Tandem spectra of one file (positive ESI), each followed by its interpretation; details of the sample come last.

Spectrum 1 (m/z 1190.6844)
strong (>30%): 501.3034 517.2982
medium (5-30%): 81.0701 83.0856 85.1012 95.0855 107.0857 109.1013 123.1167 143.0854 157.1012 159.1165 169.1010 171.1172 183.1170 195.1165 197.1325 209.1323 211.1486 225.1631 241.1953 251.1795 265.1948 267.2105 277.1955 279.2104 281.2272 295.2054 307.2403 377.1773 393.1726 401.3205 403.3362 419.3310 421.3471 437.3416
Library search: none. No formula scored well. Fragments with one fitting formula: 169.1010 C13H13+, 157.1012 C12H13+, 123.1167 C9H15+, 109.1013 C8H13+, 107.0857 C8H11+, 95.0855 C7H11+, 83.0856 C6H11+, 81.0701 C6H9+. tR 1055 s.

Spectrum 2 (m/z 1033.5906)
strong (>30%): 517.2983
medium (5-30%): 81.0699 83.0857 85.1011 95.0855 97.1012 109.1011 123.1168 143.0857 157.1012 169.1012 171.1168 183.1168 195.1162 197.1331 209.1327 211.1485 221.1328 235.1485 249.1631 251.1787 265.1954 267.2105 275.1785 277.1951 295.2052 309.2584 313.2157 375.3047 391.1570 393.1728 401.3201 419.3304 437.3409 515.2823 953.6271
The ion at 517.2983 would be the monomer if this is a proton-bound dimer. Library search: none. No formula scored well. Fragments with one fitting formula: 171.1168 C13H15+, 157.1012 C12H13+, 123.1168 C9H15+, 109.1011 C8H13+, 95.0855 C7H11+, 85.1011 C6H13+, 83.0857 C6H11+, 81.0699 C6H9+. tR 1055 s.

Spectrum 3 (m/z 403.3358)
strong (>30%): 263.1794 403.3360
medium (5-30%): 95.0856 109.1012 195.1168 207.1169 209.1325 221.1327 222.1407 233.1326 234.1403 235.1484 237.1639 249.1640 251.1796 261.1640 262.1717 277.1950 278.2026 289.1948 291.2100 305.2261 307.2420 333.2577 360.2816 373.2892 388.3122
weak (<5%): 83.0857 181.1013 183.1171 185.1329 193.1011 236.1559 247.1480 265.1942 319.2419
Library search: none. Candidate ion formulas, none certain: C30H43+ (score 0.89, explains 100%). Fragments with one fitting formula: 109.1012 C8H13+, 95.0856 C7H11+, 83.0857 C6H11+. tR 1055 s.

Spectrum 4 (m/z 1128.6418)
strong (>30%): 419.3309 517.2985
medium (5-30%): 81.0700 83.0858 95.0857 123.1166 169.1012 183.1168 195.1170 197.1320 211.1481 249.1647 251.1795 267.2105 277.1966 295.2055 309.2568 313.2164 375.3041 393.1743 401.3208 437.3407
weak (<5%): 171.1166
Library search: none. No formula scored well. Fragments with one fitting formula: 169.1012 C13H13+, 123.1166 C9H15+, 95.0857 C7H11+, 83.0858 C6H11+, 81.0700 C6H9+. tR 1056 s.

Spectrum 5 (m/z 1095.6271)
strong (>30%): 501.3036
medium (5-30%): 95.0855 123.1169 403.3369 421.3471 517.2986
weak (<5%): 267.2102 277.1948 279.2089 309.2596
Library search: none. No formula scored well. Fragments with one fitting formula: 123.1169 C9H15+, 95.0855 C7H11+. tR 1057 s.

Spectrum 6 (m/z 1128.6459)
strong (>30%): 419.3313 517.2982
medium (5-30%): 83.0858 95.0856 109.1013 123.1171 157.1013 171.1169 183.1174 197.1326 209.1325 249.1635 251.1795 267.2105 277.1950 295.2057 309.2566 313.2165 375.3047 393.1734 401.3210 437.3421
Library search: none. No formula scored well. Fragments with one fitting formula: 171.1169 C13H15+, 157.1013 C12H13+, 123.1171 C9H15+, 109.1013 C8H13+, 95.0856 C7H11+, 83.0858 C6H11+. tR 1057 s.

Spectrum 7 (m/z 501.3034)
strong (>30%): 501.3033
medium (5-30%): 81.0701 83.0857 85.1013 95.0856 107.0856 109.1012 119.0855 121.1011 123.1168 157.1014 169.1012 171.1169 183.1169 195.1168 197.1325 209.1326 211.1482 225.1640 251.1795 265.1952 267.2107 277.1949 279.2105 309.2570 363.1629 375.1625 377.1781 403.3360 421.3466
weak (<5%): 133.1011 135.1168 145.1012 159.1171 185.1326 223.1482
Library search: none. Candidate ion formulas, none certain: C30H45O4S+ (score 0.36, explains 100%). Mass differences fit SO3 to 421.3466. Fragments with one fitting formula: 171.1169 C13H15+, 169.1012 C13H13+, 123.1168 C9H15+, 109.1012 C8H13+, 107.0856 C8H11+, 95.0856 C7H11+, 85.1013 C6H13+, 81.0701 C6H9+. tR 1058 s.

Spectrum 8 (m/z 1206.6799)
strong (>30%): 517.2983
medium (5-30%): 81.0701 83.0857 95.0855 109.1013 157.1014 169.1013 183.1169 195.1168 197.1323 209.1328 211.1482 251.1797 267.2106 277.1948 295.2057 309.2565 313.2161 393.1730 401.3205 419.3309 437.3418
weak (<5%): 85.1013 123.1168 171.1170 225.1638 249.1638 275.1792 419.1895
Likely formula C32H50O8S ([2M+NH4]+, ion C64H104NO16S2+). This ion alone may not settle the call. tR 1058 s.

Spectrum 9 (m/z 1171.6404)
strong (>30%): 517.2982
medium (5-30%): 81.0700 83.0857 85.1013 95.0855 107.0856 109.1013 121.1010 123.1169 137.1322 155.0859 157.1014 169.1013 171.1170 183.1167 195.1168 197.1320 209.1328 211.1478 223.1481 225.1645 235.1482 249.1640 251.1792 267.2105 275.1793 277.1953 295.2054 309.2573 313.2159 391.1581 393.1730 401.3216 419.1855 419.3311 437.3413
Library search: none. No formula scored well. Fragments with one fitting formula: 171.1170 C13H15+, 169.1013 C13H13+, 157.1014 C12H13+, 109.1013 C8H13+, 95.0855 C7H11+, 85.1013 C6H13+, 83.0857 C6H11+, 81.0700 C6H9+. tR 1058 s.

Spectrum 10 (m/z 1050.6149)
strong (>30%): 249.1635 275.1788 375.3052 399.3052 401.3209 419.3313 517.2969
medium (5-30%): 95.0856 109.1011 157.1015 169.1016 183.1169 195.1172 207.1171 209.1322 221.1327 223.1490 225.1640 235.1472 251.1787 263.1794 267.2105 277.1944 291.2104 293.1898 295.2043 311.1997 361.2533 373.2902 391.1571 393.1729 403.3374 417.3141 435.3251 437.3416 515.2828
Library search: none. No formula scored well. Fragments with one fitting formula: 169.1016 C13H13+, 157.1015 C12H13+, 109.1011 C8H13+, 95.0856 C7H11+. tR 1058 s.

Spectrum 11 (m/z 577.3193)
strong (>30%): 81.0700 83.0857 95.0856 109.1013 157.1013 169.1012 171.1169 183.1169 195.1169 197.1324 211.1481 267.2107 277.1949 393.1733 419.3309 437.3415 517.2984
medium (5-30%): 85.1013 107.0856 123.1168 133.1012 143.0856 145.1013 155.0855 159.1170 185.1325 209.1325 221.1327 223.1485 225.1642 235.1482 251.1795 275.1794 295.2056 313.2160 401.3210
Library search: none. Candidate ion formulas, none certain: C32H49O7S+ (score 0.10, explains 100%). Mass differences fit C2H4O2 to 517.2984. Fragments with one fitting formula: 171.1169 C13H15+, 169.1012 C13H13+, 157.1013 C12H13+, 143.0856 C11H11+, 109.1013 C8H13+, 95.0856 C7H11+, 83.0857 C6H11+, 81.0700 C6H9+. tR 1059 s.

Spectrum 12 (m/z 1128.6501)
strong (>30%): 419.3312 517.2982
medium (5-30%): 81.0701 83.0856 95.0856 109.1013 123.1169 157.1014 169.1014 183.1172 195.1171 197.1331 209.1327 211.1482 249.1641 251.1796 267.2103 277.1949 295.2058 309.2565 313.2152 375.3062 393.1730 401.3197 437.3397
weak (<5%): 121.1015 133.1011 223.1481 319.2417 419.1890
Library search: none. No formula scored well. Fragments with one fitting formula: 169.1014 C13H13+, 157.1014 C12H13+, 123.1169 C9H15+, 109.1013 C8H13+, 95.0856 C7H11+, 83.0856 C6H11+, 81.0701 C6H9+. tR 1059 s.

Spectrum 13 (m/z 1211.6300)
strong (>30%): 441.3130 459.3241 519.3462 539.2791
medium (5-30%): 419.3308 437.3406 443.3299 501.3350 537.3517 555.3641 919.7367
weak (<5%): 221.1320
Best ion formula, uncertain: C64H100NaO16S2+. This ion alone may not settle the call. tR 1059 s.

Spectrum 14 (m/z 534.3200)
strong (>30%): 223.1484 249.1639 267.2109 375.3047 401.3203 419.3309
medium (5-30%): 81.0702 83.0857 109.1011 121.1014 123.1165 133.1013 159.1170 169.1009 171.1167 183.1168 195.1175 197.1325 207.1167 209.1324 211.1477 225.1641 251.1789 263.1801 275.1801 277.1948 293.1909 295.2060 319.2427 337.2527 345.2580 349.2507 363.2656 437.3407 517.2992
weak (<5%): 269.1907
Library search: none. Candidate ion formulas, none certain: C33H44NO5+ (score 0.11, explains 100%). Fragments with one fitting formula: 171.1167 C13H15+, 169.1009 C13H13+, 159.1170 C12H15+, 123.1165 C9H15+, 121.1014 C9H13+, 109.1011 C8H13+, 83.0857 C6H11+, 81.0702 C6H9+. tR 1060 s.

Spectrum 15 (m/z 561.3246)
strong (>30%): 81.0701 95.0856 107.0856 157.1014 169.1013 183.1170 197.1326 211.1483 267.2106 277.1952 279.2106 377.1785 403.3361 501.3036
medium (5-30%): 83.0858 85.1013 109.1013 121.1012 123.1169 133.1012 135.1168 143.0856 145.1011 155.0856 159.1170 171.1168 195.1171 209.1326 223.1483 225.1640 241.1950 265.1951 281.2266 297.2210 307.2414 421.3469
Best ion formula, uncertain: C32H49O6S+. tR 1061 s.
Structure candidates for C32H50O7S [M+H-H2O]+, most likely first: C=C(CCC(C)C1CC=C2C3=C(C(O)C(OC(C)=O)C21C)C1(C)CCC(OS(=O)(=O)O)C(C)(C)C1CC3)C(C)C 0.11; something else 0.89

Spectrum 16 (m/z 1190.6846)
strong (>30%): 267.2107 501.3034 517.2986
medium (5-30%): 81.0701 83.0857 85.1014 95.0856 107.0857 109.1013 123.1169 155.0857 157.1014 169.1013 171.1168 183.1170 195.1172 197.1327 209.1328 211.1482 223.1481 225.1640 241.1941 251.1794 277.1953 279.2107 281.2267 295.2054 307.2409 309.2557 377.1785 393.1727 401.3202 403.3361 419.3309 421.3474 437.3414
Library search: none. No formula scored well. Fragments with one fitting formula: 171.1168 C13H15+, 169.1013 C13H13+, 123.1169 C9H15+, 109.1013 C8H13+, 107.0857 C8H11+, 95.0856 C7H11+, 83.0857 C6H11+, 81.0701 C6H9+. tR 1061 s.

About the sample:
Sample origin: Fusarium culmorum
MS platform: Q-Exactive
Preparation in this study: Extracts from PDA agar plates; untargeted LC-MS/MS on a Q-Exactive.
This injection: medium: PDA agar; treatment: monoculture
Project: Fusarium - Serratia Interaction
Keywords: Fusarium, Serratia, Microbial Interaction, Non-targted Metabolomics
